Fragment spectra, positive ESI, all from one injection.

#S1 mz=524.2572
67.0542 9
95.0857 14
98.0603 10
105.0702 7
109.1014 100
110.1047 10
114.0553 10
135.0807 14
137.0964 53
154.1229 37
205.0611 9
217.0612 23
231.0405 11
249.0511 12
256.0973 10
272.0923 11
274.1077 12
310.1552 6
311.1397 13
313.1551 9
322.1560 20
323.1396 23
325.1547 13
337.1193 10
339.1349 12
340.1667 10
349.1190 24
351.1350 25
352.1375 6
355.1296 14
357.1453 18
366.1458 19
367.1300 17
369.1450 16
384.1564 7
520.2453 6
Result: Low-mass fragments fit 154.1229 C9H16NO+, 137.0964 C9H13O+, 135.0807 C9H11O+, 114.0553 C5H8NO2+, 109.1014 C8H13+, 105.0702 C8H9+, 98.0603 C5H8NO+, 95.0857 C7H11+, 67.0542 C5H7+. Elutes at 1497 s.

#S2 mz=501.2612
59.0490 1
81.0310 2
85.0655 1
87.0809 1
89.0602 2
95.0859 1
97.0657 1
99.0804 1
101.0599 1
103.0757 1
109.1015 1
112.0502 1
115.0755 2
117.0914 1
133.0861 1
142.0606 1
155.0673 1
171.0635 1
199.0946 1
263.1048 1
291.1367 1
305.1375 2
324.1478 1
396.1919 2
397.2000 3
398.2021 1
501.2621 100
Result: Low-mass fragments fit 133.0861 C6H13O3+, 117.0914 C6H13O2+, 115.0755 C6H11O2+, 112.0502 C4H6N3O+, 109.1015 C8H13+, 103.0757 C5H11O2+, 101.0599 C5H9O2+, 99.0804 C6H11O+, 95.0859 C7H11+, 89.0602 C4H9O2+, 87.0809 C5H11O+, 85.0655 C5H9O+, 59.0490 C3H7O+. Possible markers: 133.0861 (polyethylene glycol unit), 89.0602 (polyethylene glycol unit). Elutes at 1500 s.

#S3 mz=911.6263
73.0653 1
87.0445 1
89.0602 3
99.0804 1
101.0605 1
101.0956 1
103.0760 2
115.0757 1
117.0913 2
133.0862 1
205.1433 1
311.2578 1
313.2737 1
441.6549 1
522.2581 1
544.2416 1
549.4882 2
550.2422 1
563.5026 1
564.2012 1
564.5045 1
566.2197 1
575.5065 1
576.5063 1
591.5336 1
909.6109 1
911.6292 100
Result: Ion formula probably C45H92NaO16+. The call may need more than this one scan. Elutes at 1504 s.
Peaks: 73.0653 = C4H9O+; 87.0445 = C4H7O2+; 89.0602 = C4H9O2+; 99.0804 = C6H11O+; 101.0605 = C5H9O2+; 101.0956 = C6H13O+; 103.0760 = C5H11O2+; 115.0757 = C6H11O2+; 117.0913 = C6H13O2+; 133.0862 = C6H13O3+; 205.1433 = C10H21O4+; 311.2578 = C19H35O3+; 313.2737 = C19H37O3+; 549.4882 = C33H66NaO4+; 563.5026 = C34H68NaO4+; 591.5336 = C36H72NaO4+; 911.6292 = precursor
Chance of each structure for C45H92O16 [M+Na]+: CC(O)COC(C)COC(C)COC(C)COC(C)COC(C)COC(C)COC(C)COC(C)COC(C)COC(C)COC(C)COC(C)COC(C)COC(C)CO, p=24%; none of these, p=76%

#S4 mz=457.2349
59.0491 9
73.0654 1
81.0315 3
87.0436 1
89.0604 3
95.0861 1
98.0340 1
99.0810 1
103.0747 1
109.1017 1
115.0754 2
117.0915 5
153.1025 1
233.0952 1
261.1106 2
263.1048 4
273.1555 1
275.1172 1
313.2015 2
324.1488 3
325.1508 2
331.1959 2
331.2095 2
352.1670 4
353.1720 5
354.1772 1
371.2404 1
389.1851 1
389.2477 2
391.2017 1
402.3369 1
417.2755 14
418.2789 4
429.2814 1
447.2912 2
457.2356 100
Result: Low-mass fragments fit 153.1025 C8H13N2O+, 117.0915 C6H13O2+, 115.0754 C6H11O2+, 109.1017 C8H13+, 99.0810 C6H11O+, 95.0861 C7H11+, 89.0604 C4H9O2+, 87.0436 C4H7O2+, 73.0654 C4H9O+, 59.0491 C3H7O+. Possible markers: 89.0604 (polyethylene glycol unit). Elutes at 1510 s.

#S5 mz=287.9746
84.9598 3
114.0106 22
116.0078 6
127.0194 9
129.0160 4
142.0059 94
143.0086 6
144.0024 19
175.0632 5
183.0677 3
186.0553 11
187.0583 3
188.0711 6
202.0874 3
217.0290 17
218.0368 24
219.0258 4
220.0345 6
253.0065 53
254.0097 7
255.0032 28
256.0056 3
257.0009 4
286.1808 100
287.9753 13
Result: Likely formula C12H8Cl3NO ([M+H]+, ion C12H9Cl3NO+). Likely class: Benzene and substituted derivatives. Elutes at 1511 s.
Peaks: 114.0106 = C5H5ClN+ loss of C7H4Cl2O; 142.0059 = C6H5ClNO+ loss of C6H4Cl2; 218.0368 = C12H9ClNO+ loss of Cl2; 253.0065 = C12H9Cl2NO+•; 287.9753 = precursor
Chance of each structure for C12H8Cl3NO [M+H]+: 5-chloro-2-(2,4-dichlorophenoxy)aniline, Nc1cc(Cl)ccc1Oc1ccc(Cl)cc1Cl, p=20%; none of these, p=80%

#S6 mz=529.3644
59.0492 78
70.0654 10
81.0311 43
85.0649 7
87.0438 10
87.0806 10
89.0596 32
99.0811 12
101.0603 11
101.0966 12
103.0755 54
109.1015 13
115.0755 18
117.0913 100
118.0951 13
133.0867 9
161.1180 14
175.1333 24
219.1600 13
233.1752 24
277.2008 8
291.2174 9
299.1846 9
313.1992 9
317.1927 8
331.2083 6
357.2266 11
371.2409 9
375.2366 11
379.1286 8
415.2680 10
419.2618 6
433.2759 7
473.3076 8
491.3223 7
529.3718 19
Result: Tentative formulas, best first: C29H54O6P+ (82% of fragment height). If right, neutral C29H53O6P, [M+H]+. Under C29H54O6P+: fragment formulas: 175.1333 C9H19O3+, 161.1180 C8H17O3+, 117.0913 C6H13O2+, 115.0755 C6H11O2+, 109.1015 C8H13+, 103.0755 C5H11O2+, 101.0966 C6H13O+, 101.0603 C5H9O2+, 99.0811 C6H11O+, 87.0806 C5H11O+, 87.0438 C4H7O2+, 85.0649 C5H9O+, 59.0492 C3H7O+. Elutes at 1516 s.

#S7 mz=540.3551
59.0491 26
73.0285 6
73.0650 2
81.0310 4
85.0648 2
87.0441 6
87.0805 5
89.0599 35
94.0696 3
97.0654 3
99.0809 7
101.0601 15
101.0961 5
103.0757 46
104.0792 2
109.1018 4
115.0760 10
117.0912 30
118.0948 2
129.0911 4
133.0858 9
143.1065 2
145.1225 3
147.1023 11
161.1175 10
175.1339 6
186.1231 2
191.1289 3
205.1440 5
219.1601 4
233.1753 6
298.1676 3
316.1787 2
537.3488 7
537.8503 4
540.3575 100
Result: Low-mass fragments fit 161.1175 C8H17O3+, 147.1023 C7H15O3+, 145.1225 C8H17O2+, 133.0858 C6H13O3+, 129.0911 C7H13O2+, 117.0912 C6H13O2+, 115.0760 C6H11O2+, 109.1018 C8H13+, 103.0757 C5H11O2+, 101.0961 C6H13O+, 101.0601 C5H9O2+, 99.0809 C6H11O+, 97.0654 C6H9O+, 89.0599 C4H9O2+, 87.0805 C5H11O+, 87.0441 C4H7O2+, 73.0650 C4H9O+, 73.0285 C3H5O2+, 59.0491 C3H7O+. Possible markers: 133.0858 (polyethylene glycol unit), 89.0599 (polyethylene glycol unit). Tentative formulas, best first: C26H54NO8S+ (92% of fragment height). Elutes at 1516 s.

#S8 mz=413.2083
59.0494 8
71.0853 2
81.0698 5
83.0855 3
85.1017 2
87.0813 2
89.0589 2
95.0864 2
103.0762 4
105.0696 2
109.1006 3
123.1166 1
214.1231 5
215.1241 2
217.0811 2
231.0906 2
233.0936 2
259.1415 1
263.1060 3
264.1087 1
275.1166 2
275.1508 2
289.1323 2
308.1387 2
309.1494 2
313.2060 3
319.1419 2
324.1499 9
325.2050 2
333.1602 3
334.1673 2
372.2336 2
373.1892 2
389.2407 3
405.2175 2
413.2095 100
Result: Low-mass fragments fit 123.1166 C9H15+, 105.0696 C8H9+, 85.1017 C6H13+, 83.0855 C6H11+, 81.0698 C6H9+, 71.0853 C5H11+, 59.0494 C3H7O+. Elutes at 1519 s.

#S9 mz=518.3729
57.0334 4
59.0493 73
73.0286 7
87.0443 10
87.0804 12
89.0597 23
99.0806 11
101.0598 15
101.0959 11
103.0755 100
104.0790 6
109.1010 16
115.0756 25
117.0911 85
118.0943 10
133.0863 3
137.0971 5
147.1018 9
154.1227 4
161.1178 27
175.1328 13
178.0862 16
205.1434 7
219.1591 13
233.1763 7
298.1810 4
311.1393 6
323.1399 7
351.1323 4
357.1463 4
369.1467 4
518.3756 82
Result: Low-mass fragments fit 161.1178 C8H17O3+, 147.1018 C7H15O3+, 117.0911 C6H13O2+, 115.0756 C6H11O2+, 109.1010 C8H13+, 103.0755 C5H11O2+, 101.0959 C6H13O+, 101.0598 C5H9O2+, 99.0806 C6H11O+, 89.0597 C4H9O2+, 87.0804 C5H11O+, 87.0443 C4H7O2+, 73.0286 C3H5O2+, 59.0493 C3H7O+. Possible markers: 89.0597 (polyethylene glycol unit). Elutes at 1521 s.

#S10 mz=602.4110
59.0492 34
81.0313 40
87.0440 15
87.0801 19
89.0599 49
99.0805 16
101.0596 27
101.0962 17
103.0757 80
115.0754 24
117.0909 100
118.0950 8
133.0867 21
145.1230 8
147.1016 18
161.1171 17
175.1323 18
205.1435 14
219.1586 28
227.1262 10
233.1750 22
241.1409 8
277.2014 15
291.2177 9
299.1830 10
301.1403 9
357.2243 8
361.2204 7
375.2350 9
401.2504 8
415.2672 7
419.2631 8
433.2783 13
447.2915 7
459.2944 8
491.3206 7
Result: Low-mass fragments fit 161.1171 C8H17O3+, 147.1016 C7H15O3+, 145.1230 C8H17O2+, 133.0867 C6H13O3+, 117.0909 C6H13O2+, 115.0754 C6H11O2+, 103.0757 C5H11O2+, 101.0962 C6H13O+, 101.0596 C5H9O2+, 99.0805 C6H11O+, 89.0599 C4H9O2+, 87.0440 C4H7O2+, 59.0492 C3H7O+. Possible markers: 133.0867 (polyethylene glycol unit), 89.0599 (polyethylene glycol unit). Elutes at 1528 s.

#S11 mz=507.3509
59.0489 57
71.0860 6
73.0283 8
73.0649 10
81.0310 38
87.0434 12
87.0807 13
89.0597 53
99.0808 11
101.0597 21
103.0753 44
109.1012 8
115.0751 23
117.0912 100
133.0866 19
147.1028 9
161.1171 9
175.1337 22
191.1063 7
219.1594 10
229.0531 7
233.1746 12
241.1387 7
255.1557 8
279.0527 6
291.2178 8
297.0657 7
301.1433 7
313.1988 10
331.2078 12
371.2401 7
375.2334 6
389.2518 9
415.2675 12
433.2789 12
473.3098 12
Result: Low-mass fragments fit 161.1171 C8H17O3+, 133.0866 C6H13O3+, 117.0912 C6H13O2+, 109.1012 C8H13+, 103.0753 C5H11O2+, 101.0597 C5H9O2+, 99.0808 C6H11O+, 89.0597 C4H9O2+, 87.0807 C5H11O+, 73.0649 C4H9O+, 73.0283 C3H5O2+, 71.0860 C5H11+, 59.0489 C3H7O+. Possible markers: 133.0866 (polyethylene glycol unit), 89.0597 (polyethylene glycol unit). Elutes at 1538 s.

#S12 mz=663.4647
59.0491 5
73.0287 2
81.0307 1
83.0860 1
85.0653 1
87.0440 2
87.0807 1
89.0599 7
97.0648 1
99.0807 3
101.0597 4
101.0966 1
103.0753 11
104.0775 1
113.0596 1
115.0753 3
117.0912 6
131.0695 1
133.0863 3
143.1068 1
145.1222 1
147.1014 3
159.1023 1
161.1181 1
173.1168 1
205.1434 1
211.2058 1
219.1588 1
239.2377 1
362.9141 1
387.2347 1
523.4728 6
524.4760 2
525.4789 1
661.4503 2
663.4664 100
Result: Low-mass fragments fit 161.1181 C8H17O3+, 159.1023 C8H15O3+, 145.1222 C8H17O2+, 143.1068 C8H15O2+, 133.0863 C6H13O3+, 117.0912 C6H13O2+, 115.0753 C6H11O2+, 113.0596 C6H9O2+, 103.0753 C5H11O2+, 101.0966 C6H13O+, 101.0597 C5H9O2+, 99.0807 C6H11O+, 97.0648 C6H9O+, 89.0599 C4H9O2+, 87.0807 C5H11O+, 87.0440 C4H7O2+, 85.0653 C5H9O+, 83.0860 C6H11+, 73.0287 C3H5O2+, 59.0491 C3H7O+. Possible markers: 133.0863 (polyethylene glycol unit), 89.0599 (polyethylene glycol unit). Elutes at 1539 s.

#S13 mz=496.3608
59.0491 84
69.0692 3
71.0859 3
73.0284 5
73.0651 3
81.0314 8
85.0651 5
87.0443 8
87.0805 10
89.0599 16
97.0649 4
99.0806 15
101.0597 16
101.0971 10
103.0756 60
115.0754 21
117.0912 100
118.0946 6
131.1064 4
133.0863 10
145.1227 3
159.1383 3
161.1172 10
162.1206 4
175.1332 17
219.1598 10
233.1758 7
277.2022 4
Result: Low-mass fragments fit 161.1172 C8H17O3+, 133.0863 C6H13O3+, 117.0912 C6H13O2+, 115.0754 C6H11O2+, 103.0756 C5H11O2+, 101.0597 C5H9O2+, 99.0806 C6H11O+, 89.0599 C4H9O2+, 87.0805 C5H11O+, 87.0443 C4H7O2+, 73.0284 C3H5O2+, 59.0491 C3H7O+. Possible markers: 89.0599 (polyethylene glycol unit). Tentative formulas, best first: C28H50NO6+ (90% of fragment height). Elutes at 1545 s.

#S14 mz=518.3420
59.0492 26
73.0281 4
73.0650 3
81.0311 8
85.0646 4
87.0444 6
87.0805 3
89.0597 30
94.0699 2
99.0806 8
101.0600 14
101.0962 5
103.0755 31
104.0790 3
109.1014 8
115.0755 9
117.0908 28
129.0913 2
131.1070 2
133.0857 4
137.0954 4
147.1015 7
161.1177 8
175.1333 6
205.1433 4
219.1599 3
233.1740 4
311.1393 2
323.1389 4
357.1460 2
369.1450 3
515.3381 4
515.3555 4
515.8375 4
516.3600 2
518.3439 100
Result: Low-mass fragments fit 161.1177 C8H17O3+, 147.1015 C7H15O3+, 131.1070 C7H15O2+, 129.0913 C7H13O2+, 115.0755 C6H11O2+, 109.1014 C8H13+, 103.0755 C5H11O2+, 101.0962 C6H13O+, 101.0600 C5H9O2+, 99.0806 C6H11O+, 89.0597 C4H9O2+, 87.0805 C5H11O+, 87.0444 C4H7O2+, 85.0646 C5H9O+, 73.0650 C4H9O+, 73.0281 C3H5O2+, 59.0492 C3H7O+. Possible markers: 89.0597 (polyethylene glycol unit). Elutes at 1550 s.

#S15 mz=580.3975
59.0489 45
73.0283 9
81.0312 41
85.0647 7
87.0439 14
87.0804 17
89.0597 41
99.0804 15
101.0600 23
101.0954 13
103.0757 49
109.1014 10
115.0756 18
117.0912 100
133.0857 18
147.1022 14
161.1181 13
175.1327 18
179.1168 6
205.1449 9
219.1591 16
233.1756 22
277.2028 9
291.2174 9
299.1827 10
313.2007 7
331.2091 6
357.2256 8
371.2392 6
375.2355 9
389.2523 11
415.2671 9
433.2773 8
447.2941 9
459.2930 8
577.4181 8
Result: Low-mass fragments fit 161.1181 C8H17O3+, 147.1022 C7H15O3+, 117.0912 C6H13O2+, 115.0756 C6H11O2+, 109.1014 C8H13+, 103.0757 C5H11O2+, 101.0600 C5H9O2+, 99.0804 C6H11O+, 89.0597 C4H9O2+, 87.0804 C5H11O+, 87.0439 C4H7O2+, 85.0647 C5H9O+, 73.0283 C3H5O2+, 59.0489 C3H7O+. Possible markers: 89.0597 (polyethylene glycol unit). Elutes at 1550 s.

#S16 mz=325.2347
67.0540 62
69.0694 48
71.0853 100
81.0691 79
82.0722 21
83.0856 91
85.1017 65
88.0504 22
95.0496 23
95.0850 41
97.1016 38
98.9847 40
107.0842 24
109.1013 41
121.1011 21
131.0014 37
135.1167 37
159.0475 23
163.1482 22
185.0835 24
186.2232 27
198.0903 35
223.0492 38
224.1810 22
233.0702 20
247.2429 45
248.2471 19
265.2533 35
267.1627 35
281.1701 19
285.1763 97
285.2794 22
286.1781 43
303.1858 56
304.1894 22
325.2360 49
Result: Low-mass fragments fit 121.1011 C9H13+, 109.1013 C8H13+, 97.1016 C7H13+, 95.0496 C6H7O+, 85.1017 C6H13+, 83.0856 C6H11+, 71.0853 C5H11+, 69.0694 C5H9+, 67.0540 C5H7+. Elutes at 1551 s.

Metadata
Species: Streptomyces
MS platform: maXis
Preparation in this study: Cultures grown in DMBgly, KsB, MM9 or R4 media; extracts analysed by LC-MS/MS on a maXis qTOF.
Sample metadata: medium: R4; strain: SW4
Dataset: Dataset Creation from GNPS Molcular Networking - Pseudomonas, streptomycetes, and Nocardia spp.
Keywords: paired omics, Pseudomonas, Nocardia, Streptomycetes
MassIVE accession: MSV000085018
